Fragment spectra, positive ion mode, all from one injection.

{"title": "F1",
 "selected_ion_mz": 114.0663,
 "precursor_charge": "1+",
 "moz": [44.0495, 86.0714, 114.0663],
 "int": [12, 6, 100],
 "ion": ["C2H6N+", "C3H8N3+", "C4H8N3O+ (precursor)"]}
ID: [M+H]+ of C4H7N3O, probably Creatinine, CN1CC(=O)NC1=N. Eluted at 191 s. Collision energy 35.
Possible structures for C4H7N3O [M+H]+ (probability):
  Creatinine, CN1CC(=O)NC1=N 85%
  something else 15%

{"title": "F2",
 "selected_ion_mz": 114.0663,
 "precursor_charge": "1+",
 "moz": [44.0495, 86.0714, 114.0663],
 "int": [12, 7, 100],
 "ion": ["C2H6N+", "C3H8N3+", "C4H8N3O+ (precursor)"]}
ID: [M+H]+ of C4H7N3O, probably Creatinine, CN1CC(=O)NC1=N. Eluted at 192 s. Collision energy 35.
Possible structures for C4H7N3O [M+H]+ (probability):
  Creatinine, CN1CC(=O)NC1=N 84%
  something else 16%

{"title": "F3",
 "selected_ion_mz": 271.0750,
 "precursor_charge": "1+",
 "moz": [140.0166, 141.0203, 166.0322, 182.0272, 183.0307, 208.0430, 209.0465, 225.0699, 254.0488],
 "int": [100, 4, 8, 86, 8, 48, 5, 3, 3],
 "ion": ["C6H6NOS+", "", "C8H8NOS+", "C8H8NO2S+", "", "C10H10NO2S+", "", "", ""]}
ID: [M+H]+ of C11H14N2O4S, probably 3-(Cystein-S-yl)paracetamol, CC(=O)Nc1ccc(O)c(SCC(N)C(=O)O)c1. Class: Carboxylic acids and derivatives. Eluted at 193 s. Collision energy 35.
Possible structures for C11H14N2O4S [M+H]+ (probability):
  3-(Cystein-S-yl)paracetamol, CC(=O)Nc1ccc(O)c(SCC(N)C(=O)O)c1 76%
  something else 24%

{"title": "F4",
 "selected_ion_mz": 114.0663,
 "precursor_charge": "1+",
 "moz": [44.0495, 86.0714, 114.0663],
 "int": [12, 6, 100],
 "ion": ["C2H6N+", "C3H8N3+", "C4H8N3O+ (precursor)"]}
ID: [M+H]+ of C4H7N3O, probably Creatinine, CN1CC(=O)NC1=N. Eluted at 193 s. Collision energy 35.
Possible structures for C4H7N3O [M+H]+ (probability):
  Creatinine, CN1CC(=O)NC1=N 85%
  something else 15%

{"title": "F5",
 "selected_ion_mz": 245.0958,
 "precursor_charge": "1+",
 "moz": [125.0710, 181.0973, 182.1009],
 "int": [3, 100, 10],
 "ion": ["", "C9H13N2O2+", ""]}
ID: Tentatively Cyclo(L-Pro-OMet), C[S+]([O-])CCC1NC(=O)C2CCCN2C1=O or a related isomer (C10H16N2O3S, [M+H]+). Class: Carboxylic acids and derivatives. Eluted at 197 s. Collision energy 35.
Possible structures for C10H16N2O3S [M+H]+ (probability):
  Cyclo(L-Pro-OMet), C[S+]([O-])CCC1NC(=O)C2CCCN2C1=O 63%
  something else 37%

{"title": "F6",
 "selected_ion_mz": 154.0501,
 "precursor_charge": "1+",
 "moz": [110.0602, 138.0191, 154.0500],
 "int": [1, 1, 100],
 "ion": ["C6H8NO+", "C6H4NO3+", "C7H8NO3+ (precursor)"]}
ID: Ion C7H8NO3+, likely [M+H]+ of C7H7NO3; structure open. Eluted at 198 s. Collision energy 35.

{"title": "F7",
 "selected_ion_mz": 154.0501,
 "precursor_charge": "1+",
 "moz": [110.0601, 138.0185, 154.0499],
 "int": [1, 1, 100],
 "ion": ["C6H8NO+", "C6H4NO3+", "C7H8NO3+ (precursor)"]}
ID: Ion C7H8NO3+, likely [M+H]+ of C7H7NO3; structure open. Eluted at 198 s. Collision energy 35.

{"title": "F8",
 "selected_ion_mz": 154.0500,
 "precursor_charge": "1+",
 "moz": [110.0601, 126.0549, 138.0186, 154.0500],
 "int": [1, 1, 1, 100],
 "ion": ["C6H8NO+", "C6H8NO2+", "C6H4NO3+", "C7H8NO3+ (precursor)"]}
ID: Ion C7H8NO3+, likely [M+H]+ of C7H7NO3; structure open. Eluted at 199 s. Collision energy 35.
Possible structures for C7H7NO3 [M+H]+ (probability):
  3-amino-5-hydroxybenzoic acid, Nc1cc(O)cc(C(=O)O)c1 30%
  something else 70%

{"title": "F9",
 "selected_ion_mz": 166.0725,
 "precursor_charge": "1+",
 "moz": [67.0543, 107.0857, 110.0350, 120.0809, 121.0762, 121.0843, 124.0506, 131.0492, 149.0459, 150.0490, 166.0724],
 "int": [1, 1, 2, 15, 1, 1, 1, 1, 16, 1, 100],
 "ion": ["", "", "C4H4N3O+", "", "", "", "", "", "C6H5N4O+", "", "C6H8N5O+ (precursor)"]}
ID: Tentatively 1-Methylguanine, Cn1c(N)nc2nc[nH]c2c1=O or a related isomer (C6H7N5O, [M+H]+). Class: Imidazopyrimidines. Eluted at 203 s. Collision energy 35.
Possible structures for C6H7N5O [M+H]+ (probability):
  1-Methylguanine, Cn1c(N)nc2nc[nH]c2c1=O 38%
  O6-MeG, COc1nc(N)nc2nc[nH]c12 9%
  2-(methylamino)-1,7-dihydropurin-6-one, CNc1nc2nc[nH]c2c(=O)[nH]1 4%
  something else 49%

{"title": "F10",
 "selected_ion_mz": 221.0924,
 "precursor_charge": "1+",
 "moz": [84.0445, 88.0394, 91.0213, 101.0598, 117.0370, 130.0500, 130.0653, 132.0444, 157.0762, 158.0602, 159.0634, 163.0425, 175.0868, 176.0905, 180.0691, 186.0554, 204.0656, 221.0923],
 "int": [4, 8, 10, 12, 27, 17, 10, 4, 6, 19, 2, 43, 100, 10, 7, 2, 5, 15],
 "ion": ["C4H6NO+", "C3H6NO2+", "", "C5H9O2+", "", "C5H8NO3+", "C9H8N+", "C8H6NO+", "C10H9N2+", "C10H8NO+", "", "", "C10H11N2O+", "", "", "", "C11H10NO3+", "C11H13N2O3+ (precursor)"]}
ID: Tentatively Oxindolylalanine, NC(CC1C(=O)Nc2ccccc21)C(=O)O (C11H12N2O3, [M+H]+). Eluted at 206 s. Collision energy 35.
Possible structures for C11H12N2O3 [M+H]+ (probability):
  Oxindolylalanine, NC(CC1C(=O)Nc2ccccc21)C(=O)O 64%
  O=C(O)C1CC2c3ccccc3NOC2N1 5%
  something else 31%

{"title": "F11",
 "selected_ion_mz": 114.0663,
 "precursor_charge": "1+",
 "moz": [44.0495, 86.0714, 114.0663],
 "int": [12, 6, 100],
 "ion": ["C2H6N+", "C3H8N3+", "C4H8N3O+ (precursor)"]}
ID: [M+H]+ of C4H7N3O, probably Creatinine, CN1CC(=O)NC1=N. Eluted at 211 s. Collision energy 35.
Possible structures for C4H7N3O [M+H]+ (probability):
  Creatinine, CN1CC(=O)NC1=N 85%
  something else 15%

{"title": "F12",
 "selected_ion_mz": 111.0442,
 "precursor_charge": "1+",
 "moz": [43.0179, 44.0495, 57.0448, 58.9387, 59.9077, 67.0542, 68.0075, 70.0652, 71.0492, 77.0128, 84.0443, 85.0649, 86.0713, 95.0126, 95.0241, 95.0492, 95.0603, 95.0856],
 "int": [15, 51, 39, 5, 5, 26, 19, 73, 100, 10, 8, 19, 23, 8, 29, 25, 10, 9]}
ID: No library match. No formula scored well. Low-mass fragments fit 95.0492 C6H7O+, 95.0241 C4H3N2O+, 95.0126 C5H3O2+, 71.0492 C4H7O+, 67.0542 C5H7+, 57.0448 C2H5N2+, 43.0179 C2H3O+. The spectrum may be mixed. Eluted at 212 s. Collision energy 35.

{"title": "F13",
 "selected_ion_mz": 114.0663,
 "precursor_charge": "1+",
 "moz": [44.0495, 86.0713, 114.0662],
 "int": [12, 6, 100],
 "ion": ["C2H6N+", "C3H8N3+", "C4H8N3O+ (precursor)"]}
ID: [M+H]+ of C4H7N3O, probably Creatinine, CN1CC(=O)NC1=N. Eluted at 213 s. Collision energy 35.
Possible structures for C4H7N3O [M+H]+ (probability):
  Creatinine, CN1CC(=O)NC1=N 85%
  something else 15%

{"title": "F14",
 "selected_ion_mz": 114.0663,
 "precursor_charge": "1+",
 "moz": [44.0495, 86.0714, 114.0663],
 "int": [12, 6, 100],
 "ion": ["C2H6N+", "C3H8N3+", "C4H8N3O+ (precursor)"]}
ID: [M+H]+ of C4H7N3O, probably Creatinine, CN1CC(=O)NC1=N. Eluted at 214 s. Collision energy 35.
Possible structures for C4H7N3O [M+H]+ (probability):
  Creatinine, CN1CC(=O)NC1=N 85%
  something else 15%

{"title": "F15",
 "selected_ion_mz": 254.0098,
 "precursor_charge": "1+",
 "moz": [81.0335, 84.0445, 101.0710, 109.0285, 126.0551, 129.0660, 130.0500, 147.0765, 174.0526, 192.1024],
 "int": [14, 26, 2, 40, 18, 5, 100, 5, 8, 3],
 "ion": ["C5H5O+", "C4H6NO+", "", "C6H5O2+", "C6H8NO2+", "", "C5H8NO3+", "", "C8H9NNaO2+", ""]}
ID: [M+Na]+ of C8H9NO5S, probably Paracetamol sulfate, CC(=O)Nc1ccc(OS(=O)(=O)O)cc1. Class: Organic sulfuric acids and derivatives. Another ion of the same compound would help confirm this. Eluted at 215 s. Collision energy 35.

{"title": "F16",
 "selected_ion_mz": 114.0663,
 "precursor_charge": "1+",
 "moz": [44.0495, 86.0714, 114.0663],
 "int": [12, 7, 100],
 "ion": ["C2H6N+", "C3H8N3+", "C4H8N3O+ (precursor)"]}
ID: [M+H]+ of C4H7N3O, probably Creatinine, CN1CC(=O)NC1=N. Eluted at 216 s. Collision energy 35.
Possible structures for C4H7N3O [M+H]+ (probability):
  Creatinine, CN1CC(=O)NC1=N 85%
  something else 15%

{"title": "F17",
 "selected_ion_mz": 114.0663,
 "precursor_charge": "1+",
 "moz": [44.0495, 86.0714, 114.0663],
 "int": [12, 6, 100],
 "ion": ["C2H6N+", "C3H8N3+", "C4H8N3O+ (precursor)"]}
ID: [M+H]+ of C4H7N3O, probably Creatinine, CN1CC(=O)NC1=N. Eluted at 217 s. Collision energy 35.
Possible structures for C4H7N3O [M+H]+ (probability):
  Creatinine, CN1CC(=O)NC1=N 85%
  something else 15%

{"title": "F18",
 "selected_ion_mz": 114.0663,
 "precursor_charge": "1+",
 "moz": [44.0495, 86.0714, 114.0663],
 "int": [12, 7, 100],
 "ion": ["C2H6N+", "C3H8N3+", "C4H8N3O+ (precursor)"]}
ID: [M+H]+ of C4H7N3O, probably Creatinine, CN1CC(=O)NC1=N. Eluted at 218 s. Collision energy 35.
Possible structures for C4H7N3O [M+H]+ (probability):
  Creatinine, CN1CC(=O)NC1=N 85%
  something else 15%

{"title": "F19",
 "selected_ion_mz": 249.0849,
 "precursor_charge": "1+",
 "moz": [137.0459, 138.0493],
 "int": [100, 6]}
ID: The ion is C10H14N2NaO4+. Another ion of the same compound would help confirm this. The spectrum may be mixed. Eluted at 218 s. Collision energy 35.

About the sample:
MS platform: Thermo Orbitrap Exploris 480
Study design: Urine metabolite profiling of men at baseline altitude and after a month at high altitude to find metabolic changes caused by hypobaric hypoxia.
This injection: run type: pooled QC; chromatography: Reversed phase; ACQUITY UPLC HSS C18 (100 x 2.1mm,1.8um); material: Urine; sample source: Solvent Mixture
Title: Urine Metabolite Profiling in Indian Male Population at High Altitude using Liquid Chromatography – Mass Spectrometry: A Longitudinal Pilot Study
